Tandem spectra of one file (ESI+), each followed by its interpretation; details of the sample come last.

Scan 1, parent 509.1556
509.1588:1.00 [C29H26NaO7+ precursor] 498.1919:0.04 380.8917:0.04 335.2573:0.08 281.0771:0.22 [C15H14NaO4+] 268.0659:0.07 267.0626:0.26 265.0852:0.05 251.0721:0.07 229.0822:0.04 [C12H14NaO3+]
Result: Ion formula probably C29H26NaO7+. A better scan would help confirm this. RT 392 s.

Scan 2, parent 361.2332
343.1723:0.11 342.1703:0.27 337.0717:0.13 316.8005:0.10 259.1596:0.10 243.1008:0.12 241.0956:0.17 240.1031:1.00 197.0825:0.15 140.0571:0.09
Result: Ion formula probably C20H34NaO4+. A better scan would help confirm this. Much of the strong signal is not assigned to this ion. RT 396 s.

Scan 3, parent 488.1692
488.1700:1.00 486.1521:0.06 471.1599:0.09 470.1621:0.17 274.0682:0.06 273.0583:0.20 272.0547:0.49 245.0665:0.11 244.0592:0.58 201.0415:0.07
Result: Ranked ion formulas (unconfirmed): C21H31NO10P+, score 0.26. RT 398 s.

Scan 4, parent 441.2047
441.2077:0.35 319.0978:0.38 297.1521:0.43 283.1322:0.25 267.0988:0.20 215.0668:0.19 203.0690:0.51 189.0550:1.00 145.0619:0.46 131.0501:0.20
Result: Unassigned. RT 398 s.

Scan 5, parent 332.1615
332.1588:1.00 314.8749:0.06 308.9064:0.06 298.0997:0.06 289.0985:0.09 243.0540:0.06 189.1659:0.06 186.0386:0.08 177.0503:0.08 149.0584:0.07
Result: Composition C20H23NNaO2+; not identified further. This ion alone may not settle the call. RT 399 s.

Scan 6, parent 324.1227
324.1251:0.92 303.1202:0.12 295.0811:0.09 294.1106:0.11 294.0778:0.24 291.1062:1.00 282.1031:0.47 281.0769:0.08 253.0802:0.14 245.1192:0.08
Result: Ion formula probably C19H18NO4+. A better scan would help confirm this. Much of the strong signal is not assigned to this ion. RT 401 s.

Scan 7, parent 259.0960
259.0958:1.00 [C15H15O4+ precursor] 252.9527:0.04 229.0502:0.07 [C13H9O4+ (C2H6 lost)] 217.0495:0.13 [C12H9O4+ (C3H6 lost)] 205.0500:0.17 [C11H9O4+ (C4H6 lost)] 202.0271:0.04 201.0512:0.05 189.0548:0.10 [C11H9O3+ (C4H6O lost)] 177.0529:0.08 [C10H9O3+ (C5H6O lost)] 161.0594:0.05 [C10H9O2+ (C5H6O2 lost)]
Result: C15H15O4+; most likely C15H14O4 as [M+H]+. No structure assigned. RT 402 s.

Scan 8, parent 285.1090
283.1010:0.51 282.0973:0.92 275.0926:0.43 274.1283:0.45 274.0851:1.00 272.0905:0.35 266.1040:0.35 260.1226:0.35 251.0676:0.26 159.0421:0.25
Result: Ion formula probably C15H18NaO4+. A better scan would help confirm this. Much of the strong signal is not assigned to this ion. RT 402 s.

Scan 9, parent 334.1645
298.0961:0.10 245.1163:0.09 [C15H17O3+ (C3H7NO2 lost)] 232.0992:0.07 170.1260:0.10 169.1223:1.00 [C10H17O2+] 167.0480:0.05 [C12H7O+] 166.0498:0.12 [C8H8NO3+] 149.0609:0.04 86.0662:0.05 85.0645:0.58 [C5H9O+]
Result: Ion formula probably C18H24NO5+. A better scan would help confirm this. RT 402 s.

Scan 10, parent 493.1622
493.1616:1.00 [C29H26NaO6+ precursor] 490.1537:0.01 283.1012:0.01 267.0940:0.01 267.0635:0.01 266.0866:0.05 265.0829:0.24 252.0722:0.01 251.0658:0.07 [C14H12NaO3+] 189.0519:0.01
Result: C29H26NaO6+; most likely C29H26O6 as [M+Na]+. No structure assigned. Likely class: Coumarins and derivatives. RT 404 s.

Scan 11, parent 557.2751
557.2750:0.68 [C29H42NaO9+ precursor] 455.2010:0.55 368.1920:0.48 367.1848:1.00 [C21H28NaO4+] 303.0531:0.37 285.0445:0.45 243.1745:0.38 [C17H23O+] 235.1117:0.37 [C17H15O+] 187.0939:0.51 [C7H16NaO4+] 95.0491:0.54 [C6H7O+]
Result: Ion formula probably C29H42NaO9+. A better scan would help confirm this. RT 405 s.
Structure candidates for C29H42O9 [M+Na]+, most likely first: esculentin B, C=CC(C)=CCC1(C)C(C)C(O)C(O)C23C(=CC(OC(=O)CC(C)C)CC12)C(OC(C)=O)OC3OC(C)=O (0.10); not listed (0.90)

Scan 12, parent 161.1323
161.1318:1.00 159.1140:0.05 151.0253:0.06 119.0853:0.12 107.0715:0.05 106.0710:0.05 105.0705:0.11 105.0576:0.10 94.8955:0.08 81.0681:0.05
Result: Ion formula probably C12H17+. RT 405 s.

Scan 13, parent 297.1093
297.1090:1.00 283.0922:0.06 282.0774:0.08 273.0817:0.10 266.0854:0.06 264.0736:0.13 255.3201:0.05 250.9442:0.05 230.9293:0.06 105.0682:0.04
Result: Composition C16H18NaO4+; not identified further. This ion alone may not settle the call. RT 407 s.

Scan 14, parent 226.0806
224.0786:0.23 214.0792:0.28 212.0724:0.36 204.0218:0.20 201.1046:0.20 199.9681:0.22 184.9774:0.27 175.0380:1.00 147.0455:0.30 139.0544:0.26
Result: No annotation. RT 409 s.

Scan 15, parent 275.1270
275.1261:0.47 [C16H19O4+ precursor] 273.0750:0.08 269.9640:0.09 264.0708:0.22 234.9506:0.16 220.0643:0.10 219.0643:1.00 [C12H11O4+ (C4H8 lost)] 166.0639:0.07 162.0657:0.09 161.0609:0.21
Result: C16H19O4+; most likely C16H18O4 as [M+H]+. No structure assigned. Likely class: Coumarins and derivatives. A better scan would help confirm this. RT 410 s.
Structure candidates for C16H18O4 [M+H]+, most likely first: Coumurrayin, COc1cc(OC)c2ccc(=O)oc2c1CC=C(C)C (0.11); not listed (0.89)

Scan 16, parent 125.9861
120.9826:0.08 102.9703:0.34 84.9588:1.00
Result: Probably not a sample metabolite as such: calcium adduct ion, CaC3H4NO2+. RT 410 s.

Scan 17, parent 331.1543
329.1886:0.05 230.0896:0.11 229.0854:1.00 [C14H13O3+] 201.0873:0.05 188.0399:0.07 187.0739:0.04 [C12H11O2+] 187.0382:0.61 [C11H7O3+] 175.0361:0.11 159.0429:0.05 [C10H7O2+] 131.0461:0.12
Result: C19H23O5+; most likely C19H22O5 as [M+H]+. No structure assigned. A better scan would help confirm this. RT 413 s.
Structure candidates for C19H22O5 [M+H]+, most likely first: columbianetin isovalerate, CC(C)CC(=O)OC(C)(C)C1Cc2c(ccc3ccc(=O)oc23)O1 (0.12); CCC(C)C(=O)OC(C)(C)C1Cc2c(ccc3ccc(=O)oc23)O1 (0.04); not listed (0.84)

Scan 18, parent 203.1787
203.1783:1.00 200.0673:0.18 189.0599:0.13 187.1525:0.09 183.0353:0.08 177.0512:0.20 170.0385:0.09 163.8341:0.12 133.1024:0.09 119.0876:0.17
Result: Composition C15H23+; not identified further. A better scan would help confirm this. RT 414 s.

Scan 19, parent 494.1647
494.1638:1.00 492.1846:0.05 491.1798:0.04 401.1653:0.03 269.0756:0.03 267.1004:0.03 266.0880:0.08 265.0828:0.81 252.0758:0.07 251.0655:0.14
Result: Ion formula probably C29H26NaO6+. The selected precursor is its M+1 isotope peak. RT 417 s.

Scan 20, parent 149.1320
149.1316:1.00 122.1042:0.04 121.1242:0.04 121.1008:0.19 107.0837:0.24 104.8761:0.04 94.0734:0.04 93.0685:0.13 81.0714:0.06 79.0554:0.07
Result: Composition C11H17+; not identified further. A better scan would help confirm this. RT 419 s.

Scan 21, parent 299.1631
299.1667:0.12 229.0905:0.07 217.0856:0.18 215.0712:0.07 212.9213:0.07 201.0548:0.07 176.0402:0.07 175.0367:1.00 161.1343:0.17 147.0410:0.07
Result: Composition C19H23O3+; not identified further. Much of the strong signal is not assigned to this ion. RT 419 s.

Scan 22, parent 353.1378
353.1404:0.61 [C21H21O5+ precursor] 349.0645:0.06 331.0515:0.06 234.0833:0.13 233.0807:1.00 [C13H13O4+] 201.0522:0.06 [C12H9O3+] 192.0712:0.07 179.0327:0.13 [C9H7O4+] 171.0767:0.05 137.1311:0.07
Result: C21H21O5+; most likely C21H20O5 as [M+H]+. No structure assigned. RT 419 s.
Structure candidates, most likely first: Cc1c(O)c2c(c(C(=O)C=Cc3ccc(O)cc3)c1O)OC(C)(C)C=C2 as [M+H]+ (0.20); xanthohumol D, C=C(C)C(O)Cc1c(O)cc(OC)c(C(=O)C=Cc2ccc(O)cc2)c1O as [M+H-H2O]+ (0.03); not listed (0.77)

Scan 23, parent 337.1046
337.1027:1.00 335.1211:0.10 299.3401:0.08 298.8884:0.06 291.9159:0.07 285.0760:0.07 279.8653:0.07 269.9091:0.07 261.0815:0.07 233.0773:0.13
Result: Ion formula probably C20H17O5+. A better scan would help confirm this. RT 419 s.

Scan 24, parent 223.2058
223.2037:0.20 [C15H27O+ precursor] 205.1932:1.00 [C15H25+ (H2O lost)] 199.9990:0.14 158.9696:0.23 150.1349:0.17 149.1328:0.96 [C11H17+ (C4H10O lost)] 135.1164:0.56 [C10H15+ (C5H12O lost)] 123.1171:0.35 [C9H15+] 109.1035:0.17 95.0899:0.19
Result: Composition C15H27O+; not identified further. A better scan would help confirm this. RT 420 s.
Structure candidates for C15H26O [M+H]+, most likely first: Bisabolol, CC(C)=CCCC(C)(O)C1CC=C(C)CC1 (0.13); nerolidol, C=CC(C)(O)CCC=C(C)CCC=C(C)C (0.08); not listed (0.79)

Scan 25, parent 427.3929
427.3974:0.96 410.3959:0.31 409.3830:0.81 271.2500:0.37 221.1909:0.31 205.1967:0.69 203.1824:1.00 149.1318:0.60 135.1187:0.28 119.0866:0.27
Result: Precursor loses H2O to 409.3830. RT 420 s.

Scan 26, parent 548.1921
548.1923:1.00 [C30H30NO9+ precursor] 530.1967:0.05 508.8274:0.05 339.1054:0.09 338.1014:0.55 [C19H16NO5+] 335.7950:0.05 311.0752:0.06 [C14H15O8+] 310.1075:0.28 [C18H16NO4+] 295.0790:0.05 [C14H15O7+] 280.0623:0.08
Result: C30H30NO9+; most likely C30H29NO9 as [M+H]+. No structure assigned. A better scan would help confirm this. RT 420 s.
Structure candidates for C30H29NO9 [M+H]+, most likely first: COc1cc(C2Oc3ccc4c(=O)c5c(O)cc6c(c5n(C)c4c3OC2CO)C=CC(C)(C)O6)cc(OC)c1O (0.26); not listed (0.74)

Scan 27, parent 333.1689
317.1047:0.08 232.1059:0.07 231.1006:0.31 [C14H15O3+] 223.0807:0.06 190.0571:0.11 189.0548:1.00 [C11H9O3+] 159.0414:0.08 149.0604:0.07 [C9H9O2+] 133.0636:0.05 [C9H9O+] 131.0471:0.16
Result: Ion formula probably C19H25O5+. This ion alone may not settle the call. RT 423 s.

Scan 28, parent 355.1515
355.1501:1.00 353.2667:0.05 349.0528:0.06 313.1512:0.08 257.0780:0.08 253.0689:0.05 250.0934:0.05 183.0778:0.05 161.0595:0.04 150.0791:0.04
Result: Composition C19H24NaO5+; not identified further. This ion alone may not settle the call. RT 424 s.

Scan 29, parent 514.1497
514.1495:1.00 [C29H24NO8+ precursor] 471.1839:0.04 274.0654:0.13 273.0618:0.57 272.0548:0.55 [C14H10NO5+] 258.0756:0.03 [C14H12NO4+] 245.0658:0.10 244.0601:0.30 [C13H10NO4+] 243.0998:0.09 [C15H15O3+] 201.0407:0.07
Result: Ion formula probably C29H24NO8+. RT 425 s.
Structure candidates for C29H23NO8 [M+H]+, most likely first: COc1ccc2ccc(=O)oc2c1C=CC1(C)COc2c(ccc3c(=O)c4c(O)cc(O)cc4n(C)c23)O1 (in silico) (0.12); not listed (0.88)

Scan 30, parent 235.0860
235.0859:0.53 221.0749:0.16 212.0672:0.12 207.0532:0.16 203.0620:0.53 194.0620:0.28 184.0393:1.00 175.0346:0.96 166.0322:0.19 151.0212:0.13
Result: Precursor loses C2H4 to 207.0532. RT 425 s.

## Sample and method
Organism or sample type: Citrus sinensis
MS platform: maXis 4G
Preparation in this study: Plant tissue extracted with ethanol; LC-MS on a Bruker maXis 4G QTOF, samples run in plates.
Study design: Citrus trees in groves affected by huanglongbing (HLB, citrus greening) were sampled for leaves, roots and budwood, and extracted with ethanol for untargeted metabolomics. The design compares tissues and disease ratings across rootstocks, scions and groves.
This injection: health: Sick; material: Roots; genotype: rootstock: Sour Orange; strain: Parson Brown; hlb disease rating: 4
Title: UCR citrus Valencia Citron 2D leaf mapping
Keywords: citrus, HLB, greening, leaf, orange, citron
